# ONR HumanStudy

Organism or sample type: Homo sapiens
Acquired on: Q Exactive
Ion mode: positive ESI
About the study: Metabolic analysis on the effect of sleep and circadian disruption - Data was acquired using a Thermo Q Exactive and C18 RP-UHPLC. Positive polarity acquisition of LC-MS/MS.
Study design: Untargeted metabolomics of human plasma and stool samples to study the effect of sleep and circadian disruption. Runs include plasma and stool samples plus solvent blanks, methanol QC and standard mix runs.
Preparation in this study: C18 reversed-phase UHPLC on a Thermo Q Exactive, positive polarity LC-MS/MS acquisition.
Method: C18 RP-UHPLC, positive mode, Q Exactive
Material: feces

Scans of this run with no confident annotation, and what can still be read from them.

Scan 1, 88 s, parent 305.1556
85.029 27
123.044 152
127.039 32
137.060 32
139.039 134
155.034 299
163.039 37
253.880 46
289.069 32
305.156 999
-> Ion formula C12H26NaO7+; adduct and structure open. This ion alone may not settle the call.

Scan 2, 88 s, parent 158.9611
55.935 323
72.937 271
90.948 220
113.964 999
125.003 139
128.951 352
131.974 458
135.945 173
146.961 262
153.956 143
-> Likely inorganic or metal-containing ion. Confidence 0.80.

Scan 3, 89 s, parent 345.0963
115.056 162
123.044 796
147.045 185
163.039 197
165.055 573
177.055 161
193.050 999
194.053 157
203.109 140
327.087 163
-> C18H17O7+; most likely C18H16O7 as [M+H]+. No structure assigned. Confidence 0.80.
Annotated peaks: m/z 327.087 C18H15O6+ loss of H2O; m/z 193.050 C10H9O4+; m/z 177.055 C10H9O3+; m/z 165.055 C9H9O3+; m/z 163.039 C9H7O3+; m/z 147.045 C9H7O2+; m/z 123.044 C7H7O2+

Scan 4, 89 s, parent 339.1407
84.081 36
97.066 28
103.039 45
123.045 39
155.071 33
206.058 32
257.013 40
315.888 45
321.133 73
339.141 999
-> Small ions: 123.045 C7H7O2+, 103.039 C4H7O3+, 97.066 C6H9O+, 84.081 C5H10N+. Possible markers: 84.081 (lysine or pipecolate immonium).

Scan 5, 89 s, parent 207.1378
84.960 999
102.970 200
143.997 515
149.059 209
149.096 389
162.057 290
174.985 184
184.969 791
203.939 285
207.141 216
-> Unknown.

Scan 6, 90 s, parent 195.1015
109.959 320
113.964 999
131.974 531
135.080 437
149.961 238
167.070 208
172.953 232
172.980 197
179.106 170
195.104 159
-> C11H15O3+; most likely C11H14O3 as [M+H]+. No structure assigned. Some main peaks are unassigned, so the spectrum may be mixed.

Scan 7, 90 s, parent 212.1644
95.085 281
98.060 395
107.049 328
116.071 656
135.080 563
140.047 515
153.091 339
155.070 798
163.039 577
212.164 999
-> C12H22NO2+; most likely C12H21NO2 as [M+H]+. No structure assigned. A better scan would help confirm this. Confidence 0.75.
Annotated peaks: m/z 212.164 precursor; m/z 153.091 C9H13O2+ loss of C3H9N; m/z 135.080 C9H11O+ loss of C3H11NO; m/z 116.071 C5H10NO2+ loss of C7H12; m/z 107.049 C7H7O+; m/z 98.060 C5H8NO+; m/z 95.085 C7H11+

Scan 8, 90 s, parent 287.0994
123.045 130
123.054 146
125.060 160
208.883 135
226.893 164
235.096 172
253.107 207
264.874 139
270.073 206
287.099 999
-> Ion formula C13H16N2NaO4+; adduct and structure open. A better scan would help confirm this.

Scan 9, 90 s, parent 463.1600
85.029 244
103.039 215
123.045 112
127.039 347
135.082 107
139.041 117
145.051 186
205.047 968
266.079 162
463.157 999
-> C21H28NaO10+; most likely C21H28O10 as [M+Na]+. No structure assigned. A better scan would help confirm this. Confidence 0.78.
Candidates for C21H28O10 [M+Na]+, with the chance of each: COc1cc(C(O)C(CO)Oc2c(OC)cc(C(O)C(O)CO)cc2OC)ccc1O 0.15; none of these 0.85
Annotated peaks: m/z 463.157 precursor; m/z 205.047 C9H10NaO4+; m/z 127.039 C6H7O3+; m/z 103.039 C4H7O3+; m/z 85.029 C4H5O2+

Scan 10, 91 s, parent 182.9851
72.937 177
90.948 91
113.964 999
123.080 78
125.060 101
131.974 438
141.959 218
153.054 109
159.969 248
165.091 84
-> Likely inorganic or metal-containing ion. Confidence 0.80.

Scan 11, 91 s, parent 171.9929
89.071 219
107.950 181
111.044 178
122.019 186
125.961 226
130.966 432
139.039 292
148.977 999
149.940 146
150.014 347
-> Likely inorganic or metal-containing ion. A better scan would help confirm this. Confidence 0.78.

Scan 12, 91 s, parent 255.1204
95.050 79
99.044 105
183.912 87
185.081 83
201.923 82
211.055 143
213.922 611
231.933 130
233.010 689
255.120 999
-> Ion formula probably C11H20NaO5+. Some main peaks are unassigned, so the spectrum may be mixed.

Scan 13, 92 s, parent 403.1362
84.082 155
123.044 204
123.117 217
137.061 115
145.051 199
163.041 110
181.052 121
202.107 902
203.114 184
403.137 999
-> Small ions: 123.117 C9H15+, 84.082 C5H10N+. Possible markers: 84.082 (lysine or pipecolate immonium).

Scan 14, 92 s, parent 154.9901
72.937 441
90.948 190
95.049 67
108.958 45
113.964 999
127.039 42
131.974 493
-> Likely inorganic or metal-containing ion. Confidence 0.80.

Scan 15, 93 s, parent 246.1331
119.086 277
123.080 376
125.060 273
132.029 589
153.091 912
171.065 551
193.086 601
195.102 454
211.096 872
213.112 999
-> Ion formula C11H20NO5+; adduct and structure open. Confidence 1.00.
Annotated peaks: m/z 211.096 C11H15O4+ loss of H2O + NH3; m/z 193.086 C11H13O3+ loss of 2 H2O + NH3; m/z 171.065 C8H11O4+ loss of C3H9NO; m/z 153.091 C9H13O2+ loss of C2H7NO3; m/z 125.060 C7H9O2+; m/z 119.086 C9H11+

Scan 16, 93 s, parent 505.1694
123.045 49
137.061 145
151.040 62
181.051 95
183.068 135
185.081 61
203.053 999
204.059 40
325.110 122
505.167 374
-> [M+Na]+ of C23H30O11; a weak lead is Hovetrichoside A, COc1cc(C(CO)C(OC2OC(CO)C(O)C(O)C2O)c2ccc(O)c(OC)c2)ccc1O or something close to it. Confidence 0.60.
Candidates for C23H30O11 [M+Na]+, with the chance of each: Hovetrichoside A, COc1cc(C(CO)C(OC2OC(CO)C(O)C(O)C2O)c2ccc(O)c(OC)c2)ccc1O 0.60; none of these 0.40
Annotated peaks: m/z 505.167 precursor; m/z 325.110 C10H22NaO10+; m/z 203.053 C6H12NaO6+; m/z 185.081 C9H13O4+; m/z 151.040 C8H7O3+; m/z 123.045 C7H7O2+

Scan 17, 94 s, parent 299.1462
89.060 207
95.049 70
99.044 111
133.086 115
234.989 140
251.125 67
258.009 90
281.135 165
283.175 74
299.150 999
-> Neutral losses: H2O to 281.135. Small ions: 89.060 C4H9O2+. Possible markers: 89.060 (polyethylene glycol unit).

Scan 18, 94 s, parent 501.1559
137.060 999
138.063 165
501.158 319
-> Ion formula probably C20H30NaO13+. A better scan would help confirm this. Confidence 0.74.
Annotated peaks: m/z 501.158 precursor; m/z 137.060 C8H9O2+

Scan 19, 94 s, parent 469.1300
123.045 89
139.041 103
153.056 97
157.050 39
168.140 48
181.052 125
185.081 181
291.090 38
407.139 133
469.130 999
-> Small ions: 123.045 C7H7O2+. Formula candidates: C16H25N2O14+ 0.12.

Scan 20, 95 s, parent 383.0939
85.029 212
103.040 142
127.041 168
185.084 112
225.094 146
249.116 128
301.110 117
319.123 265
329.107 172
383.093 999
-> Small ions: 85.029 C4H5O2+. Formula candidates: C18H18ClF2N2O3+ 0.14.

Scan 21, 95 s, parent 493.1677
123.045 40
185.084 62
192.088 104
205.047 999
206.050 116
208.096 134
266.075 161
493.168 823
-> C22H30NaO11+; most likely C22H30O11 as [M+Na]+. No structure assigned. A better scan would help confirm this. Confidence 0.91.
Candidates for C22H30O11 [M+Na]+, with the chance of each: COc1cc(C(O)C(CO)Oc2c(OC)cc(C(O)C(O)CO)cc2OC)cc(OC)c1O (in silico) 0.16; none of these 0.84
Annotated peaks: m/z 493.168 precursor; m/z 205.047 C9H10NaO4+; m/z 123.045 C7H7O2+

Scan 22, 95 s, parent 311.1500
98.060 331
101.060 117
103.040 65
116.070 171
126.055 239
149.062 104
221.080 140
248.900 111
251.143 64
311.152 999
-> Small ions: 116.070 C5H10NO2+. Formula candidates: C17H19N4O2+ 0.26.

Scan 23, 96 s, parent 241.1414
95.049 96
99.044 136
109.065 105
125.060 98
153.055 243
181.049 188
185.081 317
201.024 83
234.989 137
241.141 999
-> No annotation.

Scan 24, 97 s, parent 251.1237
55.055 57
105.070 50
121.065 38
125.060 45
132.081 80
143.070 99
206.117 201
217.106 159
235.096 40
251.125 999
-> Ion formula probably C12H20NaO4+. A better scan would help confirm this.

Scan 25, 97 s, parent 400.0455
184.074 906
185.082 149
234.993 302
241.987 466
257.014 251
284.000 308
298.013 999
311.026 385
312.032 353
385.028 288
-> Formula candidates: C17H15NNaO7S+ 0.21.

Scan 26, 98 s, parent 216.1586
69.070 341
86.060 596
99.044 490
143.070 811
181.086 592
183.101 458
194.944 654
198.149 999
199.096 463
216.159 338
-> C11H22NO3+; most likely C11H21NO3 as [M+H]+. No structure assigned. Confidence 0.89.
Annotated peaks: m/z 216.159 precursor; m/z 198.149 C11H20NO2+ loss of H2O; m/z 143.070 C7H11O3+ loss of C4H11N; m/z 99.044 C5H7O2+; m/z 86.060 C4H8NO+; m/z 69.070 C5H9+

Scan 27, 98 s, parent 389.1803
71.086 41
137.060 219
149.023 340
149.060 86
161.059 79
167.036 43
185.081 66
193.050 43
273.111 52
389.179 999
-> Small ions: 71.086 C5H11+.

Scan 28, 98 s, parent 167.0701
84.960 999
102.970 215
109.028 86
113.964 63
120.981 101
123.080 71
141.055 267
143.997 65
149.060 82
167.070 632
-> Ion formula C9H11O3+; adduct and structure open. A better scan would help confirm this. Some main peaks are unassigned, so the spectrum may be mixed.

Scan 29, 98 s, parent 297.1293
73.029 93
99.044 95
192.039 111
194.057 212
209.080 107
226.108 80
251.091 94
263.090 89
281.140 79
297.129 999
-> Ion formula probably C14H21N2O3S+. A better scan would help confirm this.

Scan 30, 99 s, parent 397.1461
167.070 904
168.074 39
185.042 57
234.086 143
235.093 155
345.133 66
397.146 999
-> [M+Na]+ of C17H26O9; a weak lead is Dihydrosyringin, COc1cc(CCCO)cc(OC)c1OC1OC(CO)C(O)C(O)C1O or something close to it. Confidence 0.51.
Candidates for C17H26O9 [M+Na]+, with the chance of each: Dihydrosyringin, COc1cc(CCCO)cc(OC)c1OC1OC(CO)C(O)C(O)C1O 0.41; none of these 0.59
Annotated peaks: m/z 397.146 precursor; m/z 235.093 C11H16NaO4+; m/z 185.042 C6H10NaO5+; m/z 167.070 C9H11O3+

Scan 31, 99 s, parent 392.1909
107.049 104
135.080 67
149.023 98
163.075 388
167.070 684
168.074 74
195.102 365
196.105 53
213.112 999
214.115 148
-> [M+NH4]+ of C17H26O9; a weak lead is Dihydrosyringin, COc1cc(CCCO)cc(OC)c1OC1OC(CO)C(O)C(O)C1O or something close to it. Confidence 0.62.
Candidates for C17H26O9 [M+NH4]+, with the chance of each: Dihydrosyringin, COc1cc(CCCO)cc(OC)c1OC1OC(CO)C(O)C(O)C1O 0.62; none of these 0.38
Annotated peaks: m/z 213.112 C11H17O4+; m/z 195.102 C11H15O3+; m/z 167.070 C9H11O3+; m/z 163.075 C10H11O2+; m/z 149.023 C8H5O3+; m/z 135.080 C9H11O+; m/z 107.049 C7H7O+

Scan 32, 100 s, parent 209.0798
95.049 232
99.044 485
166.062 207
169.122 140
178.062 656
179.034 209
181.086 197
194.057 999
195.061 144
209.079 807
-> C11H13O4+; most likely C11H12O4 as [M+H]+. No structure assigned. Confidence 0.82.
Candidates for C11H12O4 [M+H]+, with the chance of each: 4,6,7-trimethoxy-1-benzofuran, COc1cc(OC)c2ccoc2c1OC 0.21; 4,5,7-trimethoxy-2-benzofuran, COc1cc(OC)c2cocc2c1OC 0.04; 4,5,6-trimethoxy-1-benzofuran, COc1cc2occc2c(OC)c1OC 0.04; none of these 0.71
Annotated peaks: m/z 209.079 precursor; m/z 181.086 C10H13O3+ loss of CO; m/z 179.034 C9H7O4+ loss of C2H6; m/z 99.044 C5H7O2+; m/z 95.049 C6H7O+

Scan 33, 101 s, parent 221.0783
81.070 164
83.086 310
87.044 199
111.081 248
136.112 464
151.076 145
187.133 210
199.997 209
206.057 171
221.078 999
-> C10H14NaO4+; most likely C10H14O4 as [M+Na]+. No structure assigned.

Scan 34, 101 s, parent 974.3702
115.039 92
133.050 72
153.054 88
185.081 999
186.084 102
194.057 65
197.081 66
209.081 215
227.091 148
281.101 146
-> Ion formula probably C40H64NO26+. Confidence 0.67.
Annotated peaks: m/z 281.101 C14H17O6+; m/z 227.091 C11H15O5+; m/z 209.081 C11H13O4+; m/z 197.081 C10H13O4+; m/z 185.081 C9H13O4+; m/z 153.054 C8H9O3+; m/z 133.050 C5H9O4+; m/z 115.039 C5H7O3+
